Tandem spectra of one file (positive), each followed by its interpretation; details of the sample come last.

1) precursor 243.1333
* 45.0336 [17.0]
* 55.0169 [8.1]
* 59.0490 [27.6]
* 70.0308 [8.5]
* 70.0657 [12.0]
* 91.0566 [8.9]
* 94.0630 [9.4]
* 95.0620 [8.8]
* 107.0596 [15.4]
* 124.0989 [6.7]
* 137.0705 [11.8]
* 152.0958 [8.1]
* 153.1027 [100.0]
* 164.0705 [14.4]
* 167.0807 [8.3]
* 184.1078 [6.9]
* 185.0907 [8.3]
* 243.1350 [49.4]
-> Ion C11H19N2O4+, likely [M+H]+ of C11H18N2O4; structure open. Confidence 0.80. It comes off at 1.1 min.
Peaks: 243.1350: C11H19N2O4+ (precursor) | 167.0807: C8H11N2O2+ (loss of C3H8O2) | 164.0705: C9H10NO2+ (loss of C2H9NO2) | 153.1027: C8H13N2O+ (loss of C3H6O3) | 137.0705: C7H9N2O+ | 107.0596: C6H7N2+ | 70.0657: C4H8N+ | 59.0490: C3H7O+ | 55.0169: C3H3O+ | 45.0336: C2H5O+

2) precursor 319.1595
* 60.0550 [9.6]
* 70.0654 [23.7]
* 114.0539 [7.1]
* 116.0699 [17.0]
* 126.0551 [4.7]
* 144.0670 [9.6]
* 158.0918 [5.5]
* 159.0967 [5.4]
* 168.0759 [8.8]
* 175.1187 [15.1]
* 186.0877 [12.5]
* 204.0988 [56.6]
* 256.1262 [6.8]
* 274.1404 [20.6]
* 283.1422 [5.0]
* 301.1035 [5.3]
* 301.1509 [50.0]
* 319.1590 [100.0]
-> Precursor loses H2O to 301.1509, CH3NO to 274.1404. Formula candidates: C12H23N4O6+ 0.88. Top candidate: [M+H]+ of C12H22N4O6. Under C12H23N4O6+: main product ions: 301.1509 C12H21N4O5+, 283.1422 C12H19N4O4+, 274.1404 C11H20N3O5+, 204.0988 C7H14N3O4+, 186.0877 C7H12N3O3+, 175.1187 C6H15N4O2+, 168.0759 C7H10N3O2+, 158.0918 C6H12N3O2+, 126.0551 C6H8NO2+, 116.0699 C5H10NO2+, 70.0654 C4H8N+. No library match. It comes off at 1.1 min.

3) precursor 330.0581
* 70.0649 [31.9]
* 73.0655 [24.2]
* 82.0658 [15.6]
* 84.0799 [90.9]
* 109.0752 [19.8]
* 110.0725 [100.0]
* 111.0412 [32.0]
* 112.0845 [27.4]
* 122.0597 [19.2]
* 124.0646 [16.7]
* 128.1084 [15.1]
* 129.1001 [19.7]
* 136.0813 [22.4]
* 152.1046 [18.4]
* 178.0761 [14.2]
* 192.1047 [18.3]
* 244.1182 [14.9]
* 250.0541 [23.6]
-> Small ions: 84.0799 C5H10N+, 82.0658 C5H8N+, 73.0655 C4H9O+, 70.0649 C4H8N+. Commonly read as 84.0799 (lysine or pipecolate immonium), 70.0649 (proline immonium), though other structures fit. No confident formula. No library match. It comes off at 1.1 min.

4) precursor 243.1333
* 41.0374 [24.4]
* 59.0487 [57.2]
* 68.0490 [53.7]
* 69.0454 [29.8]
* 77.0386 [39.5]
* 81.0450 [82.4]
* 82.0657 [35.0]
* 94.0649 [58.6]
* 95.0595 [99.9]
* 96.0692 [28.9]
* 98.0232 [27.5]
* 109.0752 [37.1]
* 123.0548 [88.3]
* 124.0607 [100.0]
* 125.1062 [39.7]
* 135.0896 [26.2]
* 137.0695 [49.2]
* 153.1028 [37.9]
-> Tentative composition C11H19N2O4+. Confidence 0.79. It comes off at 1.1 min.
Peaks: 153.1028: C8H13N2O+ (loss of C3H6O3) | 124.0607: C3H10NO4+ | 123.0548: C6H7N2O+ | 109.0752: C6H9N2+ | 98.0232: C4H4NO2+ | 95.0595: C5H7N2+ | 94.0649: C6H8N+ | 82.0657: C5H8N+ | 81.0450: C4H5N2+ | 77.0386: C6H5+ | 69.0454: C3H5N2+ | 68.0490: C4H6N+ | 59.0487: C3H7O+
Candidates for C11H18N2O4 [M+H]+, with the chance of each: CCCn1cc(C(O)C(O)C(=O)OC)c(C)n1 (0.06) | COCCOCCOc1cc(O)c(N)cc1N (in silico) (0.04) | COCCOCCOc1c(N)cc(N)cc1O (in silico) (0.03) | not listed (0.87)

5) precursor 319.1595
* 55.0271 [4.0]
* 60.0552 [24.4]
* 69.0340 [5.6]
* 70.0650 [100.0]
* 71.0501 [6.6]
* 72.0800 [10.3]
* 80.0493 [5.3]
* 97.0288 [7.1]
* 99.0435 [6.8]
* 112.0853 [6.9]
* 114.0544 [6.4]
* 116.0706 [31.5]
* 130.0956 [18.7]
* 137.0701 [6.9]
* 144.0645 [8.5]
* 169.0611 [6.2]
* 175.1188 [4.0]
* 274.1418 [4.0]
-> Ion C12H23N4O6+, likely [M+H]+ of C12H22N4O6; structure open. A better scan would help confirm this. Confidence 0.82. It comes off at 1.1 min.
Peaks: 274.1418: C11H20N3O5+ (loss of CH3NO) | 169.0611: C7H9N2O3+ | 137.0701: C7H9N2O+ | 116.0706: C5H10NO2+ | 114.0544: C5H8NO2+ | 99.0435: C5H7O2+ | 97.0288: C5H5O2+ | 80.0493: C5H6N+ | 72.0800: C4H10N+ | 71.0501: C4H7O+ | 70.0650: C4H8N+ | 69.0340: C4H5O+
Candidates for C12H22N4O6 [M+H]+, with the chance of each: Imidazolone A, NC(CCCN=C1NC(=O)C(CC(O)C(O)CO)N1)C(=O)O (0.29) | NC1=NC(CC(O)C(O)CO)C(=O)N1CCCC(N)C(=O)O (0.09) | N=C1NC(=O)C(CC(O)C(O)CO)N1CCCC(N)C(=O)O (0.06) | CC1(O)NC(=NCCCC(N)C(=O)O)NC(C)(C(=O)O)C1O (0.03) | not listed (0.53)

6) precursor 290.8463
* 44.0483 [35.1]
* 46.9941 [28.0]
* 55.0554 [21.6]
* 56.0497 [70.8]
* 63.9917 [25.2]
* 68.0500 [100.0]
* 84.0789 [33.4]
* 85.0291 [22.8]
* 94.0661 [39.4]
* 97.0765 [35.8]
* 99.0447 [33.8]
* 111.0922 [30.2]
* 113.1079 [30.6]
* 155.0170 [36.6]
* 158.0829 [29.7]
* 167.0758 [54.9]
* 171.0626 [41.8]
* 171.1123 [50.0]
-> Likely inorganic or metal-containing ion. A better scan would help confirm this. Confidence 0.78. It comes off at 1.1 min.

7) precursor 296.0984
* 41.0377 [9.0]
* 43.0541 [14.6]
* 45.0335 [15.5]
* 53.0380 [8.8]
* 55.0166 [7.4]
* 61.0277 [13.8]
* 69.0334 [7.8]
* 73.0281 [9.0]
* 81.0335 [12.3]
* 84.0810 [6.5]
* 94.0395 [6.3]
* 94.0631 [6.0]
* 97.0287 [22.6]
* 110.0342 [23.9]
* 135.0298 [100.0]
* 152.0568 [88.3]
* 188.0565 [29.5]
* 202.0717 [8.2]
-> Ion C11H14N5O5+, likely [M+H]+ of C11H13N5O5; structure open. Confidence 0.89. It comes off at 1.1 min.
Peaks: 152.0568: C5H6N5O+ | 110.0342: C4H4N3O+ | 97.0287: C5H5O2+ | 94.0395: C4H4N3+ | 84.0810: C5H10N+ | 81.0335: C5H5O+ | 73.0281: C3H5O2+ | 69.0334: C4H5O+ | 61.0277: C2H5O2+ | 53.0380: C4H5+ | 45.0335: C2H5O+ | 43.0541: C3H7+ | 41.0377: C3H5+

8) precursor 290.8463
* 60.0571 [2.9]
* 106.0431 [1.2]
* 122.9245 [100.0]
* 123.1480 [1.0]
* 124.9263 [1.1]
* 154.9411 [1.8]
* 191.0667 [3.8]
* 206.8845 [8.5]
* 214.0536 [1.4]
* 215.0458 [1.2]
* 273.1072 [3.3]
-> Likely inorganic or metal-containing ion. Confidence 0.80. It comes off at 1.1 min.

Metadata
Organism or sample type: Penicillium atrosanguineum
Instrument: 6545 Q-TOF LC/MS
Preparation in this study: Fungal culture extracts analysed by LC-MS on an Agilent 6545 Q-TOF.
Dataset: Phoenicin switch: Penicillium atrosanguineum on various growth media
